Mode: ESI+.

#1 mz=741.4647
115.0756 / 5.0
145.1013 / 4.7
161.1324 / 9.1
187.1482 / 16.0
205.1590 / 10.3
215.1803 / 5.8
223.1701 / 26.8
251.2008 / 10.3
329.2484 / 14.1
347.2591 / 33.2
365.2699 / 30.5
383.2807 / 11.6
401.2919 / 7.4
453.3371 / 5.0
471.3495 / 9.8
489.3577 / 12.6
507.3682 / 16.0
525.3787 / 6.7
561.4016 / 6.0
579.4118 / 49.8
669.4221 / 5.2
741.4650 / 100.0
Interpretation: Neutral losses: C6H10O5 to 579.4118, C6H12O6 to 561.4016. By mass alone: 161.1324 C12H17+, 145.1013 C11H13+, 115.0756 C6H11O2+. Tentative formulas, best first: C37H65N4O11+ 0.16. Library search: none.

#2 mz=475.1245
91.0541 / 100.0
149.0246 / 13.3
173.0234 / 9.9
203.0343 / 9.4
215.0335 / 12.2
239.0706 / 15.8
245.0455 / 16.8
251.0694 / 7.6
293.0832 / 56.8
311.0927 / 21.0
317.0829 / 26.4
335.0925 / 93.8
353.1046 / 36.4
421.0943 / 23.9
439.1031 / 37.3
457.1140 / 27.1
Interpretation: Neutral losses: H2O to 457.1140, 2 H2O to 439.1031. Peaks explained: 335.0925 C20H15O5+, 91.0541 C7H7+. Best ion formula, uncertain: C23H23O11+. Estimated probability 0.83.

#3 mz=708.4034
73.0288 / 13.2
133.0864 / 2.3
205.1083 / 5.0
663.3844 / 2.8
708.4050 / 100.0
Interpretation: Fragment formulas: 663.3844 C29H59O16+, 205.1083 C9H17O5+, 133.0864 C6H13O3+, 73.0288 C3H5O2+. Likely O=C(O)CCOCCOCCOCCOCCOCCOCCOCCOCCOCCOCCOCCOCCOCCC(=O)O (C30H58O17, [M+NH4]+). Estimated probability 0.78.
Ranked candidates for C30H58O17 [M+NH4]+: 78% O=C(O)CCOCCOCCOCCOCCOCCOCCOCCOCCOCCOCCOCCOCCOCCC(=O)O; 22% none of these

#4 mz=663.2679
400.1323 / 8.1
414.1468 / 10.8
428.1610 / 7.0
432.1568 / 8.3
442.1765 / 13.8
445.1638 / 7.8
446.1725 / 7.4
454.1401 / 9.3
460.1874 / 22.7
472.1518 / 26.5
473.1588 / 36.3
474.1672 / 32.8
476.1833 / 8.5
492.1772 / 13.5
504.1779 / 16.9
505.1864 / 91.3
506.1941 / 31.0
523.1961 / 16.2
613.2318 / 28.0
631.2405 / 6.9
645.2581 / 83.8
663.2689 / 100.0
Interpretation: Neutral losses: H2O to 645.2581, C8H13NO5 to 460.1874. Tentative formulas, best first: C34H39N4O10+ 0.21. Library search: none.

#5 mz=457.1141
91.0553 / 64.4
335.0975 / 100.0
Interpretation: Best ion formula, uncertain: C23H21O10+. This ion alone may not settle the call.

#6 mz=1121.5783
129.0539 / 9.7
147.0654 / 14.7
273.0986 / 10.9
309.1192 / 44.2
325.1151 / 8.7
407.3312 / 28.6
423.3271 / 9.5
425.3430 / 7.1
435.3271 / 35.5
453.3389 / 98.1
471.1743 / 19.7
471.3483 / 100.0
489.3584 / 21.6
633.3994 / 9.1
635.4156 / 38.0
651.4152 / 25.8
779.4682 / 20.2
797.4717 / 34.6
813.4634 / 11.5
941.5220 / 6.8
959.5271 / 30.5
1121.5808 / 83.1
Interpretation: Neutral losses: C6H10O5 to 959.5271, C12H20O10 to 797.4717. [M+H]+ of C54H88O24; a weak lead is CC1OC(OC2C(CO)OC(OCC3OC(OC(=O)C45CCC(C)(C)CC4C4=CCC6C7(C)CC(O)C(OC8OC(CO)C(O)C(O)C8O)C(C)(CO)C7CCC6(C)C4(C)CC5)C(O)C(O)C3O)C(O)C2O)C(O)C(O)C1O or something close to it. Estimated probability 0.51.
Ranked candidates for C54H88O24 [M+H]+: 6% CC1OC(OC2C(OC(=O)C34CCC(C)(C)CC3C3=CCC5C6(C)CC(O)C(OC7OC(CO)C(O)C(O)C7OC7OC(CO)C(O)C(O)C7O)C(C)(CO)C6CCC5(C)C3(C)CC4)OC(CO)C(O)C2O)C(O)C(O)C1O; 3% C=C(CO)C1CCC2(C(=O)OC3OC(COC4OC(CO)C(OC5OC(C)C(O)C(O)C5O)C(O)C4O)C(O)C(O)C3O)CCC3(C)C(CC(O)C4C5(C)CCC(OC6C(O)C(O)OC(CO)C6O)C(C)(C)C5CCC43C)C12; 3% CC1OC(OC2C(CO)OC(OCC3OC(OC(=O)C45CCC(C)(C)CC4C4=CCC6C7(C)CC(O)C(OC8OC(CO)C(O)C(O)C8O)C(C)(CO)C7CCC6(C)C4(C)CC5)C(O)C(O)C3O)C(O)C2O)C(O)C(O)C1O; 88% none of these

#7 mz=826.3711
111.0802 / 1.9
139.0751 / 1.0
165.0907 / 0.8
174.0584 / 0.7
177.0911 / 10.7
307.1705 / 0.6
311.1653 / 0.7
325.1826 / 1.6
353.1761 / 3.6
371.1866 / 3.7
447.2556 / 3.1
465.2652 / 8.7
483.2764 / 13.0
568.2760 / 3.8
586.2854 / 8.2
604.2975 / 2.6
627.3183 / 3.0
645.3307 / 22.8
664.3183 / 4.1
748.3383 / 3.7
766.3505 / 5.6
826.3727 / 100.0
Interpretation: Neutral losses: C2H4O2 to 766.3505, C6H10O5 to 664.3183. No confident formula. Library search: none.

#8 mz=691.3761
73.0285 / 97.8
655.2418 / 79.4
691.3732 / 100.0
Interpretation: Best ion formula, uncertain: C30H59O17+. This ion alone may not settle the call. Estimated probability 0.79.

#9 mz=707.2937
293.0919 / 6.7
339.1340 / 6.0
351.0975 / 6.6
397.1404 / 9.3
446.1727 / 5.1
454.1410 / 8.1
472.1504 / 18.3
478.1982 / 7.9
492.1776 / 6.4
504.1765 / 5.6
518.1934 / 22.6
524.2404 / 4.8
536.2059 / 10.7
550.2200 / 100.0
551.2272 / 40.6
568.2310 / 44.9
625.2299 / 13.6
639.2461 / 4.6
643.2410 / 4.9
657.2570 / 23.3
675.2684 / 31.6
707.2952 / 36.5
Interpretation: Neutral losses: CH4O to 675.2684. Assigned ions: 568.2310 C29H34N3O9+, 550.2200 C29H32N3O8+. C36H43N4O11+; most likely C36H42N4O11 as [M+H]+. No structure assigned. Estimated probability 0.76.

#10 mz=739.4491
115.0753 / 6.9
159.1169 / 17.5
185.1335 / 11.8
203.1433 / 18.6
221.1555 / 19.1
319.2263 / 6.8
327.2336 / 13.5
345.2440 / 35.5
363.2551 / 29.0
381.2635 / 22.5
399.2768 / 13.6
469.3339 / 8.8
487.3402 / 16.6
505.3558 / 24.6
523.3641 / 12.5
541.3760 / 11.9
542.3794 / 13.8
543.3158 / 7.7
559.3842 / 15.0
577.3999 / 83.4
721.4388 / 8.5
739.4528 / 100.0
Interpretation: Neutral losses: H2O to 721.4388, C6H12O6 to 559.3842. By mass alone: 159.1169 C12H15+. No confident formula. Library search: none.

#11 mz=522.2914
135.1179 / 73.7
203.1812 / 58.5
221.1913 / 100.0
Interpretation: Assigned ions: 221.1913 C15H25O+, 135.1179 C10H15+. Best ion formula, uncertain: C24H44NO11+. Estimated probability 0.68.

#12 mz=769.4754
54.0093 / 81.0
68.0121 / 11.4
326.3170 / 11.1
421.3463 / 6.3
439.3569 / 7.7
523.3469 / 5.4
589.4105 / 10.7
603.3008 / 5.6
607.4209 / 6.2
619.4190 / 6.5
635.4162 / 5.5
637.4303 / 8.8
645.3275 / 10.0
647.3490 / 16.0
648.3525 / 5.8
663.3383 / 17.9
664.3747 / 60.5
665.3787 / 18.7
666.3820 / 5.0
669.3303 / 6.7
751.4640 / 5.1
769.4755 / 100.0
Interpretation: Neutral losses: C5H8O4 to 637.4303, C6H12O6 to 589.4105. Composition C41H69O13+; not identified further. This scan alone may not settle the call.

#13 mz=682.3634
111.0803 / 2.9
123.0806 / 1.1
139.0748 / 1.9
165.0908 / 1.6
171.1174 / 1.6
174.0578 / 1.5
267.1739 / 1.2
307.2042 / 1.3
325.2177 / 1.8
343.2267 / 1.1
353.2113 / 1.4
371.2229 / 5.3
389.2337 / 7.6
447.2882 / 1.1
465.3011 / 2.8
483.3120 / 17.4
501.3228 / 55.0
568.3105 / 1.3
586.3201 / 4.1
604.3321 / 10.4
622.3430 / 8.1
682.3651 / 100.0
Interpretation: Neutral losses: C2H4O2 to 622.3430. Fragment formulas: 501.3228 C30H45O6+, 483.3120 C30H43O5+. Best ion formula, uncertain: C35H56NO10S+. Estimated probability 0.53.

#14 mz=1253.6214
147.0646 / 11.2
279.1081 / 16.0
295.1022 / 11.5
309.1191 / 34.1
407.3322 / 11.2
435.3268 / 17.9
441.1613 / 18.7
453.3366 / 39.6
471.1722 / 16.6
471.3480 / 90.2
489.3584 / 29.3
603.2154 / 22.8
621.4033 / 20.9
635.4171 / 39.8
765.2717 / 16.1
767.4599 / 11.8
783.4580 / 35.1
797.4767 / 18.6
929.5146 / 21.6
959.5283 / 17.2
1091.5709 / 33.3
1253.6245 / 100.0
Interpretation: Neutral losses: C6H10O5 to 1091.5709, C12H20O10 to 929.5146. Assigned ions: 797.4767 C35H73O19+, 489.3584 C30H49O5+, 471.3480 C30H47O4+, 453.3366 C30H45O3+, 441.1613 C17H29O13+, 309.1191 C12H21O9+. [M+H]+ of C59H96O28; a weak lead is CC1OC(OC2C(OC(=O)C34CCC(C)(C)CC3C3=CCC5C6(C)CC(O)C(OC7OC(CO)C(O)C(O)C7OC7OC(CO)C(O)C(O)C7O)C(C)(CO)C6CCC5(C)C3(C)CC4)OC(CO)C(O)C2O)C(O)C(O)C1OC1OCC(O)C(O)C1O or something close to it. Likely class: Prenol lipids. Estimated probability 0.51.

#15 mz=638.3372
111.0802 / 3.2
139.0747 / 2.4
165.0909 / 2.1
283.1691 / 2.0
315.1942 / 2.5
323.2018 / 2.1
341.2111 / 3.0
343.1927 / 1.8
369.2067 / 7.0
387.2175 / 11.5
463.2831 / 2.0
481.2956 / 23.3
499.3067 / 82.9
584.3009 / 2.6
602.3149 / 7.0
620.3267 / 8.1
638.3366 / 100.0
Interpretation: Fragments: 620.3267 C33H50NO8S+, 602.3149 C33H48NO7S+, 499.3067 C30H43O6+, 481.2956 C30H41O5+, 387.2175 C23H31O5+, 369.2067 C23H29O4+. Best ion formula, uncertain: C33H52NO9S+. Estimated probability 0.76.

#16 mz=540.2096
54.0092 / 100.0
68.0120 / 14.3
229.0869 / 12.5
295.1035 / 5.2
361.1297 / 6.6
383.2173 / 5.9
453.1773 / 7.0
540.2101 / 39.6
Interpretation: Composition C25H34NO12+; not identified further. This scan alone may not settle the call. Estimated probability 0.92.
Ranked candidates for C25H30O12 [M+NH4]+: 12% O=C(OCc1ccccc1)c1ccccc1OC1OC(CO)C(O)C(O)C1OC1OCC(O)(CO)C1O; 88% none of these

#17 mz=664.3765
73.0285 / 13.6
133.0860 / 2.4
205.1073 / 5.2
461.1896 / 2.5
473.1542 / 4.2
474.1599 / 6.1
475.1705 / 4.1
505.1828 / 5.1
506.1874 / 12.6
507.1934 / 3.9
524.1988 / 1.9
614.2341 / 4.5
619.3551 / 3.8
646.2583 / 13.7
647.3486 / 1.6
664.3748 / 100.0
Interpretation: Neutral losses: NH3 to 647.3486, CH3NO to 619.3551. By mass alone: 73.0285 C3H5O2+. No confident formula. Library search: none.

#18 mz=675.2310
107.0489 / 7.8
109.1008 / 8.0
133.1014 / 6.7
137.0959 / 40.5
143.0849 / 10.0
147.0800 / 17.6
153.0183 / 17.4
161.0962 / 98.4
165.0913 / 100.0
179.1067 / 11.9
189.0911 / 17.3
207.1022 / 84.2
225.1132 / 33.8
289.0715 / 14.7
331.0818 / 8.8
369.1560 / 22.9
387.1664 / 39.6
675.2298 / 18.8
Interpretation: Assigned ions: 387.1664 C18H27O9+, 225.1132 C12H17O4+, 207.1022 C12H15O3+, 165.0913 C10H13O2+, 161.0962 C11H13O+, 137.0959 C9H13O+. C33H39O15+; most likely C33H38O15 as [M+H]+. No structure assigned. Estimated probability 0.85.

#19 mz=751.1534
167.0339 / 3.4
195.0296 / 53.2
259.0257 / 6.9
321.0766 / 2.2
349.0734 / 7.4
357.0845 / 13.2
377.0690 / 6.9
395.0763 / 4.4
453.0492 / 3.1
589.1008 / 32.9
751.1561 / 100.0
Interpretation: Neutral losses: C6H10O5 to 589.1008. Tentative formulas, best first: C31H36NaO18S+ 0.49. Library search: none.

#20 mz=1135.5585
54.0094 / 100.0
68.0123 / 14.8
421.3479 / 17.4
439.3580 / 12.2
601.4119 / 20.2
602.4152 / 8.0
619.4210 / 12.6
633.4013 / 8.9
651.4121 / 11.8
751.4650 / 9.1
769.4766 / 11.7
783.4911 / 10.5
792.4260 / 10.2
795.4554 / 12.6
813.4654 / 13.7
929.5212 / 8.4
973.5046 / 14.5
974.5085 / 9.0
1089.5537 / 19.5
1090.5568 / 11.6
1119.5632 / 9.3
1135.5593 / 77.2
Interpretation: Neutral losses: CH2O2 to 1089.5537, C6H10O5 to 973.5046. [M+H]+ of C54H86O25; a weak lead is CC1OC(OC2C(CO)OC(OCC3OC(OC4C(OC(=O)C56CCC(C)(C)CC5C5=CCC7C8(C)CC(O)C(O)C(C)(C(=O)O)C8CCC7(C)C5(C)CC6)OC(CO)C(O)C4O)C(O)C(O)C3O)C(O)C2O)C(O)C(O)C1O or something close to it. This scan alone may not settle the call. Estimated probability 0.52.
Ranked candidates for C54H86O25 [M+H]+: 24% CC1OC(OC2C(CO)OC(OCC3OC(OC(=O)C45CCC(C)(C)CC4C4=CCC6C7(C)CC(O)C(O)C(C)(C(=O)O)C7CCC6(C)C4(C)CC5)C(OC4OC(CO)C(O)C(O)C4O)C(O)C3O)C(O)C2O)C(O)C(O)C1O; 6% CC1OC(OC2C(CO)OC(OCC3OC(OC4C(OC(=O)C56CCC(C)(C)CC5C5=CCC7C8(C)CC(O)C(O)C(C)(C(=O)O)C8CCC7(C)C5(C)CC6)OC(CO)C(O)C4O)C(O)C(O)C3O)C(O)C2O)C(O)C(O)C1O; 4% CC1OC(OC2C(CO)OC(OCC3OC(OC(=O)C45CCC(C)(C)CC4C4=CCC6C7(C)CC(O)C(OC8OC(CO)C(O)C(O)C8O)C(C)(C(=O)O)C7CCC6(C)C4(C)CC5)C(O)C(O)C3O)C(O)C2O)C(O)C(O)C1O (in silico); 4% CC1OC(OC2C(OC3C(OC4C(O)CC5(C)C(CCC6(C)C5CC=C5C7CC(C)(C)CCC7(C(=O)OC7OC(CO)C(O)C(O)C7O)CCC56C)C4(C)C(=O)O)OC(CO)C(O)C3O)OC(CO)C(O)C2O)C(O)C(O)C1O; 62% none of these

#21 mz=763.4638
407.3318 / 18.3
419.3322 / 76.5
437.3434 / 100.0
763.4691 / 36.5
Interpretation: Main product ions: 437.3434 C30H45O2+, 419.3322 C30H43O+. Composition C42H67O12+; not identified further. Likely class: Prenol lipids. Estimated probability 1.00.
Ranked candidates for C42H68O13 [M+H-H2O]+: 30% Saikosaponin A, CC1OC(OC2CCC3(C)C(CCC4(C)C3C=CC35OCC6(CCC(C)(C)CC63)C(O)CC45C)C2(C)CO)C(O)C(OC2OC(CO)C(O)C(O)C2O)C1O; 15% Saikosaponin b2, CC1OC(OC2CCC3(C)C(CCC4(C)C3C=CC3=C5CC(C)(C)CCC5(CO)C(O)CC34C)C2(C)CO)C(O)C(OC2OC(CO)C(O)C(O)C2O)C1O; 5% CC1OC(OC2C(O)C(CO)OC(OC3CCC4(C)C(CCC5(C)C4C=CC4=C6CC(C)(C)CCC6(CO)C(O)CC45C)C3(C)CO)C2O)C(O)C(O)C1O; 4% Saikosaponin G, CC1OC(OC2CCC3(C)C4=CC=C5C6CC(C)(C)CCC6(CO)C(O)CC5(C)C4(C)CCC3C2(C)CO)C(O)C(OC2OC(CO)C(O)C(O)C2O)C1O; 46% none of these

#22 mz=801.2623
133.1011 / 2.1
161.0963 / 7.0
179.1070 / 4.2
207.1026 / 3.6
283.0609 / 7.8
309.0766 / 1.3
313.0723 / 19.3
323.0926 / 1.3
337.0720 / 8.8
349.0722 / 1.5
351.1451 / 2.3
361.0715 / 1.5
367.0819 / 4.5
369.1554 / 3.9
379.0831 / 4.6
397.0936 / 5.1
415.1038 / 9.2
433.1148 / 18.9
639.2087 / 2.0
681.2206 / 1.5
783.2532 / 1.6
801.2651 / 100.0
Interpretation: Neutral losses: C6H10O5 to 639.2087. By mass alone: 133.1011 C10H13+. No confident formula. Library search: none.
